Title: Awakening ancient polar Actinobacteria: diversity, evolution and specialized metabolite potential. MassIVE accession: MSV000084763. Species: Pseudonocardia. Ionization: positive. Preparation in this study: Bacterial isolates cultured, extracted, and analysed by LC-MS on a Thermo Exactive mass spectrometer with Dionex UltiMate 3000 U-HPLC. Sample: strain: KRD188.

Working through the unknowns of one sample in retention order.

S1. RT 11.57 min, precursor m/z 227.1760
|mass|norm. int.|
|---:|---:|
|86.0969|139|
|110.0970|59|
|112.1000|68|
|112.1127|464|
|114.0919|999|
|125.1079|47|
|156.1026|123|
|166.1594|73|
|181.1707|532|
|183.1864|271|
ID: Best ion formula, uncertain: C12H23N2O2+. Class: Carboxylic acids and derivatives.
Assigned peaks: 86.0969 C5H12N+ | 110.0970 C7H12N+ | 112.1127 C7H14N+ | 114.0919 C6H12NO+ | 125.1079 C7H13N2+ | 156.1026 C8H14NO2+ | 166.1594 C11H20N+ | 181.1707 C11H21N2+ | 183.1864 C11H23N2+

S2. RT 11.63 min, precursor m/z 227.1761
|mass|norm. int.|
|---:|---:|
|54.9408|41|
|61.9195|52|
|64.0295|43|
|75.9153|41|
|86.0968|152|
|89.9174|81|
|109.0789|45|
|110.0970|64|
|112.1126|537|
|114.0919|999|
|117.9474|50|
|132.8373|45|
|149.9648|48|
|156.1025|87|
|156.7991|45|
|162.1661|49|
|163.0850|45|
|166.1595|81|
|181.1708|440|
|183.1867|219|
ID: Best ion formula, uncertain: C12H23N2O2+. Class: Carboxylic acids and derivatives.
Assigned peaks: 86.0968 C5H12N+ | 110.0970 C7H12N+ | 112.1126 C7H14N+ | 114.0919 C6H12NO+ | 156.1025 C8H14NO2+ | 166.1595 C11H20N+ | 181.1708 C11H21N2+ | 183.1867 C11H23N2+

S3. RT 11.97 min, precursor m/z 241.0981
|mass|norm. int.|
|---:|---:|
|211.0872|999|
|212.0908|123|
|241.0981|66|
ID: Best ion formula, uncertain: C14H13N2O2+.
Assigned peaks: 211.0872 C13H11N2O+ | 241.0981 C14H13N2O2+ precursor

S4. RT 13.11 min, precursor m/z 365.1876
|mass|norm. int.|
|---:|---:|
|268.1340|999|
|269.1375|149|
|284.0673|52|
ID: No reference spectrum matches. Candidate ion formulas, none certain: C22H25N2O3+ 0.34.

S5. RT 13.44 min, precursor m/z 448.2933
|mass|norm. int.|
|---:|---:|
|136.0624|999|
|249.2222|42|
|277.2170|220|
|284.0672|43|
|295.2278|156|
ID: Likely formula C23H37N5O4 ([M+H]+, ion C23H38N5O4+).
Assigned peaks: 136.0624 C5H6N5+ | 249.2222 C17H29O+ | 277.2170 C18H29O2+ | 295.2278 C18H31O3+

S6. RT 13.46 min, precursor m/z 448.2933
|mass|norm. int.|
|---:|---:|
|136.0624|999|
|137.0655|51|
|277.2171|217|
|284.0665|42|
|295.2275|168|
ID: Likely formula C23H37N5O4 ([M+H]+, ion C23H38N5O4+).
Assigned peaks: 136.0624 C5H6N5+ | 277.2171 C18H29O2+ | 295.2275 C18H31O3+

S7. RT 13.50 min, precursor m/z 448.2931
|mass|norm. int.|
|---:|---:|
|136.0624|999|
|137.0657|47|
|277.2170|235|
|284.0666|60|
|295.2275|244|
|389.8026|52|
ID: Likely formula C23H37N5O4 ([M+H]+, ion C23H38N5O4+).
Assigned peaks: 136.0624 C5H6N5+ | 277.2170 C18H29O2+ | 295.2275 C18H31O3+

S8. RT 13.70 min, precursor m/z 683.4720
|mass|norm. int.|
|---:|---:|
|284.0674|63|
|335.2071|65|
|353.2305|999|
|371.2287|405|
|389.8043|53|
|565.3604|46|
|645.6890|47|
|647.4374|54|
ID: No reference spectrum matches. Candidate ion formulas, none certain: C36H68NaO10+ 0.27.

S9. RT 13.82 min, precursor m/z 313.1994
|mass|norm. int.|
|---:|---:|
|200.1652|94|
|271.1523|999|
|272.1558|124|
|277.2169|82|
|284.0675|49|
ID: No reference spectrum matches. No confident formula. Neutral losses: C3H6 to 271.1523.

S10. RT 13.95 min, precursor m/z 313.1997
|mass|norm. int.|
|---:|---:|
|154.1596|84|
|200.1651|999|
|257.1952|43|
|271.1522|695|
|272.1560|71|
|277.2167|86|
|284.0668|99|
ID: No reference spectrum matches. No confident formula. Neutral losses: C3H6 to 271.1522. By mass alone: 154.1596 C10H20N+.

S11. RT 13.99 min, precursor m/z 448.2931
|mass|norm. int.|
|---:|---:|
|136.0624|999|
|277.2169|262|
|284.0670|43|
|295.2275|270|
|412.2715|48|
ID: Likely formula C23H37N5O4 ([M+H]+, ion C23H38N5O4+).
Assigned peaks: 136.0624 C5H6N5+ | 277.2169 C18H29O2+ | 295.2275 C18H31O3+ | 412.2715 C23H34N5O2+

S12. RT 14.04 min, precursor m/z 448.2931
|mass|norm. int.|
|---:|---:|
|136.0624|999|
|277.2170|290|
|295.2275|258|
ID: Likely formula C23H37N5O4 ([M+H]+, ion C23H38N5O4+).
Assigned peaks: 136.0624 C5H6N5+ | 277.2170 C18H29O2+ | 295.2275 C18H31O3+

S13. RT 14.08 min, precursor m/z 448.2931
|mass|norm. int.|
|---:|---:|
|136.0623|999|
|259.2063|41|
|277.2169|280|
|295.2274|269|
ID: Likely formula C23H37N5O4 ([M+H]+, ion C23H38N5O4+).
Assigned peaks: 136.0623 C5H6N5+ | 259.2063 C18H27O+ | 277.2169 C18H29O2+ | 295.2274 C18H31O3+

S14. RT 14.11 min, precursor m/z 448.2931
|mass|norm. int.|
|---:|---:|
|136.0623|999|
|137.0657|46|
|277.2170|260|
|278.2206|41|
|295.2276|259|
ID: Likely formula C23H37N5O4 ([M+H]+, ion C23H38N5O4+).
Assigned peaks: 136.0623 C5H6N5+ | 277.2170 C18H29O2+ | 295.2276 C18H31O3+

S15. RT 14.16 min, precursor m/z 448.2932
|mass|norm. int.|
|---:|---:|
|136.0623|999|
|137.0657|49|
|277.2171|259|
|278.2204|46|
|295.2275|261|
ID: Likely formula C23H37N5O4 ([M+H]+, ion C23H38N5O4+).
Assigned peaks: 136.0623 C5H6N5+ | 277.2171 C18H29O2+ | 295.2275 C18H31O3+

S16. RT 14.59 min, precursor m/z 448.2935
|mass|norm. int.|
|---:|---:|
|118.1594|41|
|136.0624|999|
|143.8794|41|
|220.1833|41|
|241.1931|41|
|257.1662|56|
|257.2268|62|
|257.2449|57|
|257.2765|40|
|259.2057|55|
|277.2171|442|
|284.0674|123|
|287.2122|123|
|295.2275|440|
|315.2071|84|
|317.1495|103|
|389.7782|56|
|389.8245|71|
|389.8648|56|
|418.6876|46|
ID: Likely formula C23H37N5O4 ([M+H]+, ion C23H38N5O4+).
Assigned peaks: 136.0624 C5H6N5+ | 257.1662 C16H21N2O+ | 257.2268 C19H29+ | 259.2057 C18H27O+ | 277.2171 C18H29O2+ | 287.2122 C18H27N2O+ | 295.2275 C18H31O3+ | 315.2071 C19H27N2O2+ | 317.1495 C17H21N2O4+
